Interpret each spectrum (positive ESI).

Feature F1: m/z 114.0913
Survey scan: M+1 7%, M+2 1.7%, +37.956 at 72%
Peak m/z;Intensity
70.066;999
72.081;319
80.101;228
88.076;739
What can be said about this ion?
C6H12NO+; most likely C6H11NO as [M+H]+. No structure assigned. Confidence 0.72. Observed at 25 s. Energy setting: 35.
Peak formulas, by exact mass: 70.066 C4H8N+ (loss of C2H4O); 72.081 C4H10N+ (loss of C2H2O); 88.076 C4H10NO+ (loss of C2H2)

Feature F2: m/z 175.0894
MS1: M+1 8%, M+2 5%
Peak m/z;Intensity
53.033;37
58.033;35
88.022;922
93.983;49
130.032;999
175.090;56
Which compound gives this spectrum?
C7H15N2OS+; most likely C7H14N2OS as [M+H]+. No structure assigned. Confidence 0.72. Observed at 22 s. Energy setting: 35.
Candidates for C7H14N2OS [M+H]+, with the chance of each: N,N-dimethylmorpholine-4-carbothioamide, CN(C)C(=S)N1CCOCC1 0.36; 1,1,3-trimethyl-3-(2-oxopropyl)thiourea, CC(=O)CN(C)C(=S)N(C)C 0.04; other 0.60
Peak formulas, by exact mass: 88.022 C3H6NS+ (loss of C4H9NO); 130.032 C5H8NOS+ (loss of C2H7N); 175.090 C7H15N2OS+ precursor

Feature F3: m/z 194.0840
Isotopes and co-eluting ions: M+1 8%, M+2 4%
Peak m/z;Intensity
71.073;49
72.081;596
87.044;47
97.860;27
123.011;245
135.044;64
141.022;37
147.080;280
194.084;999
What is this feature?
Best ion formula, uncertain: C7H16NO3S+. Confidence 0.77. Observed at 15 s. Energy setting: 35.
Peak formulas, by exact mass: 72.081 C4H10N+ (loss of C3H6O3S); 87.044 C4H7O2+ (loss of C3H9NOS); 123.011 C3H7O3S+ (loss of C4H9N); 194.084 C7H16NO3S+ precursor

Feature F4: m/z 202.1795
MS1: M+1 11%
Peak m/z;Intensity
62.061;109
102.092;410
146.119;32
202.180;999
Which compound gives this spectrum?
[M+H]+ of C11H23NO2, probably 4-Hydroxy-1-(2-hydroxyethyl)-2,2,6,6-tetramethylpiperidine, CC1(C)CC(O)CC(C)(C)N1CCO. Likely class: Piperidines. Confidence 0.78. Observed at 22 s. Energy setting: 35.
Candidates for C11H23NO2 [M+H]+, with the chance of each: 4-Hydroxy-1-(2-hydroxyethyl)-2,2,6,6-tetramethylpiperidine, CC1(C)CC(O)CC(C)(C)N1CCO 0.78; 1-(2-hydroxyethyl)-2,2,5,6-tetramethylpiperidin-4-ol, CC1C(O)CC(C)(C)N(CCO)C1C 0.04; 1-(2-hydroxyethyl)-2,2,5,5-tetramethylpiperidin-4-ol, CC1(C)CN(CCO)C(C)(C)CC1O 0.04; other 0.14
Peak formulas, by exact mass: 62.061 C2H8NO+ (loss of C9H16O); 102.092 C5H12NO+ (loss of C6H12O); 146.119 C7H16NO2+ (loss of C4H8); 202.180 C11H24NO2+ precursor

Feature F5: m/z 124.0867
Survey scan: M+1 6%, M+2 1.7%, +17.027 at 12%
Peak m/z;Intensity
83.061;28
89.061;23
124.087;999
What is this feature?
Best ion formula, uncertain: C6H10N3+. This scan alone may not settle the call. Confidence 0.73. Observed at 18 s. Energy setting: 35.
Peak formulas, by exact mass: 83.061 C4H7N2+ (loss of C2H3N); 124.087 C6H10N3+ precursor

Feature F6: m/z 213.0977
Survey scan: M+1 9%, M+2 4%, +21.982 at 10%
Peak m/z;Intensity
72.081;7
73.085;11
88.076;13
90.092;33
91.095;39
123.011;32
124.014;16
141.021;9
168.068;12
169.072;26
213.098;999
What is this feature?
Ion formula C7H18NO4S+; adduct and structure open. What was isolated is the M+1 isotope of that ion. Confidence 0.98. Observed at 15 s. Energy setting: 35.

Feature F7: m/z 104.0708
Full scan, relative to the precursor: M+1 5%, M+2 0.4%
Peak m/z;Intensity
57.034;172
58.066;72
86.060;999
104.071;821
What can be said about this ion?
Tentatively 3-aminoisobutanoic acid, CC(CN)C(=O)O or a related isomer (C4H9NO2, [M+H]+). Confidence 0.70. Observed at 2 s. Energy setting: 35.
Candidates for C4H9NO2 [M+H]+, with the chance of each: 3-aminoisobutanoic acid, CC(CN)C(=O)O 0.40; other 0.60
Peak formulas, by exact mass: 57.034 C3H5O+ (loss of CH5NO); 58.066 C3H8N+ (loss of CH2O2); 86.060 C4H8NO+ (loss of H2O); 104.071 C4H10NO2+ precursor

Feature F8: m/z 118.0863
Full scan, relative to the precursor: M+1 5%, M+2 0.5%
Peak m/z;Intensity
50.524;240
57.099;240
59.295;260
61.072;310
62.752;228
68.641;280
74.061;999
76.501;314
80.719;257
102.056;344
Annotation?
Ion formula C5H12NO2+; adduct and structure open. Much of the strong signal is not assigned to this ion. Observed at 5 s. Energy setting: 35.

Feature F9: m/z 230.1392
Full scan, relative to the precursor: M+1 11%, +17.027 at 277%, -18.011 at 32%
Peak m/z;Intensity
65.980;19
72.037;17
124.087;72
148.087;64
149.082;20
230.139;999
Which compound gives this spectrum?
Ion formula C12H16N5+; adduct and structure open. This scan alone may not settle the call. Confidence 0.96. Observed at 22 s. Energy setting: 35.
Peak formulas, by exact mass: 124.087 C6H10N3+ (loss of C6H6N2); 148.087 C8H10N3+ (loss of C4H6N2); 149.082 C7H9N4+ (loss of C5H7N); 230.139 C12H16N5+ precursor

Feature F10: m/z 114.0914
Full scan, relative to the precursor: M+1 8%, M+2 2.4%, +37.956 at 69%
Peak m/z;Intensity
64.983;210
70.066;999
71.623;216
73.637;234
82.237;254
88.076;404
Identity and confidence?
Ion formula C6H12NO+; adduct and structure open. Confidence 0.92. Observed at 2 s. Energy setting: 35.
Candidates for C6H11NO [M+H]+, with the chance of each: 2,4,5-trimethyl-2,5-dihydro-1,3-oxazole, CC1=NC(C)OC1C 0.14; other 0.86
Peak formulas, by exact mass: 70.066 C4H8N+ (loss of C2H4O); 88.076 C4H10NO+ (loss of C2H2)

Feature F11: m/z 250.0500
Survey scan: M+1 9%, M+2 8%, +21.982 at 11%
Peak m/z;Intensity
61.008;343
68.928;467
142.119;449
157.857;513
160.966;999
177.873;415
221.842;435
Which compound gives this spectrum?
Likely inorganic or metal-containing ion. Confidence 0.65. Observed at 25 s. Energy setting: 35.

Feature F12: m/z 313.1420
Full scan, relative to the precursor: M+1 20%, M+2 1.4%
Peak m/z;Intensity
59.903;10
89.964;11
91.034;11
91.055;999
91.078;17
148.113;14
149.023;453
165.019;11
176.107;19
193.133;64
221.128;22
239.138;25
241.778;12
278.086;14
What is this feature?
Likely Benzyl butyl phthalate, CCCCOC(=O)c1ccccc1C(=O)OCc1ccccc1 or a close isomer (C19H20O4, [M+H]+). Likely class: Benzene and substituted derivatives. Confidence 0.86. Observed at 11 s. Energy setting: 35.
Candidates for C19H20O4 [M+H]+, with the chance of each: Benzyl butyl phthalate, CCCCOC(=O)c1ccccc1C(=O)OCc1ccccc1 0.86; other 0.14
Peak formulas, by exact mass: 91.055 C7H7+; 149.023 C8H5O3+ (loss of C11H16O)

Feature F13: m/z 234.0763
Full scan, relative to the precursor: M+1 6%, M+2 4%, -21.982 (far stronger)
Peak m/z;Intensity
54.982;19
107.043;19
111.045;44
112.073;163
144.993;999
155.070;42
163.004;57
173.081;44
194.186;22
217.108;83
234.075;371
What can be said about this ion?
Tentatively C[N+](C)(CCO)CCCS(=O)(=O)[O-] (C7H17NO4S, [M+Na]+). Likely class: Organic sulfonic acids and derivatives. Confidence 0.59. Observed at 5 s. Energy setting: 35.
Candidates for C7H17NO4S [M+Na]+, with the chance of each: C[N+](C)(CCO)CCCS(=O)(=O)[O-] 0.59; other 0.41
Peak formulas, by exact mass: 111.045 C6H7O2+ (loss of CH10NNaO2S); 112.073 C4H11NNaO+ (loss of C3H6O3S); 144.993 C3H6NaO3S+ (loss of C4H11NO); 163.004 C3H8NaO4S+ (loss of C4H9N); 234.075 C7H17NNaO4S+ precursor

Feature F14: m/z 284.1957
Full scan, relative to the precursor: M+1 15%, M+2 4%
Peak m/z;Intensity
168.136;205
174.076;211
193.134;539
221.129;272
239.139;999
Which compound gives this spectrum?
Best ion formula, uncertain: C14H26N3O3+. This scan alone may not settle the call. Confidence 0.84. Observed at 15 s. Energy setting: 35.
Peak formulas, by exact mass: 193.134 C11H17N2O+ (loss of C3H9NO2); 221.129 C12H17N2O2+ (loss of C2H9NO); 239.139 C12H19N2O3+ (loss of C2H7N)

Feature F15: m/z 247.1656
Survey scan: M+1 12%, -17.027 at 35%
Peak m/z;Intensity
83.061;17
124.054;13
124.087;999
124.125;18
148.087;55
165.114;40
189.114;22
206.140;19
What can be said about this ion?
Best ion formula, uncertain: C12H19N6+. Confidence 0.74. Observed at 11 s. Energy setting: 35.
Peak formulas, by exact mass: 124.087 C6H10N3+ (loss of C6H9N3); 148.087 C8H10N3+ (loss of C4H9N3); 165.114 C8H13N4+ (loss of C4H6N2)

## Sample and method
Organism or sample type: Mus musculus
Acquired on: Thermo Q Exactive Orbitrap
Run details: treatment: 13C-glucose infusion of dam for 3 hours; time: embryonic day 15; health: normal pregnancy (euglycemic); genotype: wild type dam; material: maternal serum; chromatography: HILIC; SeQuant ZIC-HILIC (150 x 2.1mm,5um)
Title: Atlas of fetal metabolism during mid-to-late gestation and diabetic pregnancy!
